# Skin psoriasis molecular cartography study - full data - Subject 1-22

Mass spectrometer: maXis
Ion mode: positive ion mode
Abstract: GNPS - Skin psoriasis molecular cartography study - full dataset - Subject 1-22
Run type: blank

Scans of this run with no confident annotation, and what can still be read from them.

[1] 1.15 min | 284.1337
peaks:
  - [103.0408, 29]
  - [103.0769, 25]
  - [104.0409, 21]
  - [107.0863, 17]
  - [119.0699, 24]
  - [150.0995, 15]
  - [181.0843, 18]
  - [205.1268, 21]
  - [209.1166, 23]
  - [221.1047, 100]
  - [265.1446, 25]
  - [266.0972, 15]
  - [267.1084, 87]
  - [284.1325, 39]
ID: Tentative composition C11H18N5O4+. A better scan would help confirm this. Confidence 0.85.
Peak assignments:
  103.0408 = C7H5N+•
  107.0863 = C8H11+ (loss of C3H7N5O4)
  119.0699 = C5H11O3+ (loss of C6H7N5O)
  181.0843 = C8H11N3O2+•
  209.1166 = C10H15N3O2+•
  221.1047 = C10H13N4O2+ (loss of CH5NO2)
  267.1084 = C11H15N4O4+ (loss of NH3)
  284.1325 = C11H18N5O4+ precursor

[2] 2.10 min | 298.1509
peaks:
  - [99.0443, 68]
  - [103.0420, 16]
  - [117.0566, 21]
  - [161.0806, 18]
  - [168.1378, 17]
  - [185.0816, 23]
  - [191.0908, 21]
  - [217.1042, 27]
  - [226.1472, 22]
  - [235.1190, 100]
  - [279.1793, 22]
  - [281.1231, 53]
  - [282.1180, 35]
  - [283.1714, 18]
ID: Tentative composition C12H20N5O4+. Confidence 0.60.
Peak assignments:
  99.0443 = C5H7O2+ (loss of C7H13N5O2)
  103.0420 = C7H5N+•
  117.0566 = C8H7N+•
  161.0806 = C7H13O4+ (loss of C5H7N5)
  168.1378 = C10H18NO+ (loss of C2H2N4O3)
  235.1190 = C11H15N4O2+ (loss of CH5NO2)
  281.1231 = C12H17N4O4+ (loss of NH3)
  282.1180 = C11H16N5O4+ (loss of CH4)

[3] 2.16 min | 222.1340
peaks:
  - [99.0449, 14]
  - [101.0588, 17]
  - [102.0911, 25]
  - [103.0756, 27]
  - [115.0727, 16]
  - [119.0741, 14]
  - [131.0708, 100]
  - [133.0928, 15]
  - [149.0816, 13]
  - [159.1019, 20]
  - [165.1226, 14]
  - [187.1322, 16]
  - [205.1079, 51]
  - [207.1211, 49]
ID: Tentative composition C9H20NO5+.

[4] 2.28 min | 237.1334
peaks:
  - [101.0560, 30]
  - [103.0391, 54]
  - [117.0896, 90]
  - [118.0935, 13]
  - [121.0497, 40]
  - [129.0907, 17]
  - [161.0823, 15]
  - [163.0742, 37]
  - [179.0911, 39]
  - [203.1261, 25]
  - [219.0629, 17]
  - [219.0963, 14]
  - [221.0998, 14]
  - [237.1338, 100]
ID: Tentative composition C10H21O6+.

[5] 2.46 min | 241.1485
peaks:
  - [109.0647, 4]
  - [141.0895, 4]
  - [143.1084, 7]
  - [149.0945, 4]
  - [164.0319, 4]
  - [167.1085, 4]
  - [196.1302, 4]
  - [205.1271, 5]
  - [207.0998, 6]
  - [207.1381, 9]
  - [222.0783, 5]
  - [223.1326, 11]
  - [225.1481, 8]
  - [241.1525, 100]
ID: Neutral losses: 2 H2O to 205.1271.

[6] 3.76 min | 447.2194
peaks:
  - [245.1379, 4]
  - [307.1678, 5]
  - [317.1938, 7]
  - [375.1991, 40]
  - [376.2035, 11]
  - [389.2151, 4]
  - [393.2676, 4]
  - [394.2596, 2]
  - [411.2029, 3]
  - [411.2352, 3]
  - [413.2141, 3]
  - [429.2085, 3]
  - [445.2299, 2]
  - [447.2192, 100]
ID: Tentative formulas, best first: C25H35O5S+ (68% of fragment height); C23H29F2N4O3+ (71% of fragment height).

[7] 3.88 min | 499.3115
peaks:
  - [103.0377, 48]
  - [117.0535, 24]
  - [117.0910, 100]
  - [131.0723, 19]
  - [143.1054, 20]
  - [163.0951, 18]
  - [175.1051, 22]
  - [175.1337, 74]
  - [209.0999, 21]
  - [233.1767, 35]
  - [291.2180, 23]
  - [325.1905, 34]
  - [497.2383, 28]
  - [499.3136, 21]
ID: Tentative composition C23H47O11+. A better scan would help confirm this.

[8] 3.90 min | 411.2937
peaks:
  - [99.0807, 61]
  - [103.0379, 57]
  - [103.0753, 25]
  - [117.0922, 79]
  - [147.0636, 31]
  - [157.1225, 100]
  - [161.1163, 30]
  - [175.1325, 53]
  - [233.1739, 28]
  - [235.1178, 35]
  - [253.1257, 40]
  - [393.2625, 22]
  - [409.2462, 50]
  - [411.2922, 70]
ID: Ion C20H43O8+, likely [M+H]+ of C20H42O8; structure open. Confidence 0.88.
Peak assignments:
  99.0807 = C6H11O+
  103.0379 = C4H7O3+
  103.0753 = C5H11O2+
  157.1225 = C9H17O2+
  161.1163 = C8H17O3+
  175.1325 = C9H19O3+
  233.1739 = C12H25O4+ (loss of C8H18O4)
  411.2922 = C20H43O8+ precursor

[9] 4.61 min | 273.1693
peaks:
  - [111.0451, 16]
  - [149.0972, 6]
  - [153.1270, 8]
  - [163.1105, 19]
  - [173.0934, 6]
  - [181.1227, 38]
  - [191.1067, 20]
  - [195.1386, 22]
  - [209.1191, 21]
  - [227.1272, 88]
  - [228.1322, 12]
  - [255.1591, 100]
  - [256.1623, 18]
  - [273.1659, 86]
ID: Neutral losses: H2O to 255.1591, C2H6O to 227.1272. Tentative formulas, best first: C14H25O5+ (71% of fragment height). Top candidate: [M+H]+ of C14H24O5. Assuming C14H25O5+: peaks explained: 255.1591 C14H23O4+, 227.1272 C12H19O4+, 195.1386 C12H19O2+, 191.1067 C12H15O2+, 181.1227 C11H17O2+, 163.1105 C11H15O+, 153.1270 C10H17O+, 149.0972 C10H13O+, 111.0451 C6H7O2+.

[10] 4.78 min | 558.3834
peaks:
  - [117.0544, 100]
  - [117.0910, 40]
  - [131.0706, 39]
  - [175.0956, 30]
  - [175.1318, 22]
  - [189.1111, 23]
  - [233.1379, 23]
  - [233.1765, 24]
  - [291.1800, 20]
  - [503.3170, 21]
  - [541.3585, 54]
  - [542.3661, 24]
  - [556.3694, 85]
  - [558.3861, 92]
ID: Neutral losses: NH3 to 541.3585. By mass alone: 117.0544 C5H9O3+. Tentative formulas, best first: C26H56NO11+ (89% of fragment height).

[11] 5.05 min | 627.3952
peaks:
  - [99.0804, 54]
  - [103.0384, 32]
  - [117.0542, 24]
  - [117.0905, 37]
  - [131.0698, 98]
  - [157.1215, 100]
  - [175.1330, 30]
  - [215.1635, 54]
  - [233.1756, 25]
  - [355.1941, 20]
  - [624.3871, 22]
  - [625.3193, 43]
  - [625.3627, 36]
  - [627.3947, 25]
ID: By mass alone: 117.0542 C5H9O3+, 103.0384 C4H7O3+.

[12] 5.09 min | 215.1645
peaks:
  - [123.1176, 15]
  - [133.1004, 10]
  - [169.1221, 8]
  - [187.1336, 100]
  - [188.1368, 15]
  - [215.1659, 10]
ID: Ion C12H23O3+, likely [M+H]+ of C12H22O3; structure open. A better scan would help confirm this. Confidence 0.73.
Peak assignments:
  123.1176 = C9H15+ (loss of C3H8O3)
  133.1004 = C10H13+ (loss of C2H10O3)
  169.1221 = C10H17O2+ (loss of C2H6O)
  187.1336 = C10H19O3+ (loss of C2H4)
  215.1659 = C12H23O3+ precursor

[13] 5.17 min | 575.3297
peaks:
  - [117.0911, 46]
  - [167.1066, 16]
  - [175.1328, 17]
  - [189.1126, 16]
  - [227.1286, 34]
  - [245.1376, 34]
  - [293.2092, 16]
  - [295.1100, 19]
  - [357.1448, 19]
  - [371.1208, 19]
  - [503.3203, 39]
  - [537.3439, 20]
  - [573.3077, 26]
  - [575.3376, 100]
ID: No confident match or formula.

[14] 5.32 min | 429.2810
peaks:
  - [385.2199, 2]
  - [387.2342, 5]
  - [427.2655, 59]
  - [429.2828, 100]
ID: Tentative formulas, best first: C21H42NaO7+ (78% of fragment height).

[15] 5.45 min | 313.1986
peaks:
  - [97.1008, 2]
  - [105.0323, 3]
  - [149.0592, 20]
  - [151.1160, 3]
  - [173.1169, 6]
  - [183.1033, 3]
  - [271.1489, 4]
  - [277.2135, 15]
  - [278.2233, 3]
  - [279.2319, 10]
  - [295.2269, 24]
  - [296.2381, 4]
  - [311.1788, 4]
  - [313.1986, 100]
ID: By mass alone: 97.1008 C7H13+.

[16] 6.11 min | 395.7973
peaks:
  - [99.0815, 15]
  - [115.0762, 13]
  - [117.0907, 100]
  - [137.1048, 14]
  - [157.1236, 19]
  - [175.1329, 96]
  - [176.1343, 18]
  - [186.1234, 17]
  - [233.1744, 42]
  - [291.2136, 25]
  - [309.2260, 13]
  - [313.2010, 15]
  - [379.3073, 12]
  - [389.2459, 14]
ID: By mass alone: 115.0762 C6H11O2+, 99.0815 C6H11O+.

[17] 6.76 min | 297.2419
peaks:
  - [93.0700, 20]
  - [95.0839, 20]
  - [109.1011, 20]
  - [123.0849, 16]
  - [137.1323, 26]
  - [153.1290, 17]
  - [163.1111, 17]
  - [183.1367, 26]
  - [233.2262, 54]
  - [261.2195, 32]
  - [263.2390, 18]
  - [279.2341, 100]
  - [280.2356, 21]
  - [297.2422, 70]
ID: Ion formula C18H33O3+; adduct and structure open.

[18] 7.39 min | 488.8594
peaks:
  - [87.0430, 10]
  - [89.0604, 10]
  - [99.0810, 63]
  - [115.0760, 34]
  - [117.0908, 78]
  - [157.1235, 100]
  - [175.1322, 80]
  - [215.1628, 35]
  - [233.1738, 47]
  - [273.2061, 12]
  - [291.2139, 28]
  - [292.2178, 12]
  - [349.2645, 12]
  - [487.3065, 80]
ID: By mass alone: 115.0760 C6H11O2+, 99.0810 C6H11O+, 89.0604 C4H9O2+, 87.0430 C4H7O2+.

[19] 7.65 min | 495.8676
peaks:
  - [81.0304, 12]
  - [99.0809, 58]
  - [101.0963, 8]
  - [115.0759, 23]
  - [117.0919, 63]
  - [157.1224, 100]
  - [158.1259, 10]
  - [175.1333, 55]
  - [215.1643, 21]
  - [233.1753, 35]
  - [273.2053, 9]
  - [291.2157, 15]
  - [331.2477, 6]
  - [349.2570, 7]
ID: By mass alone: 117.0919 C6H13O2+, 115.0759 C6H11O2+, 99.0809 C6H11O+.
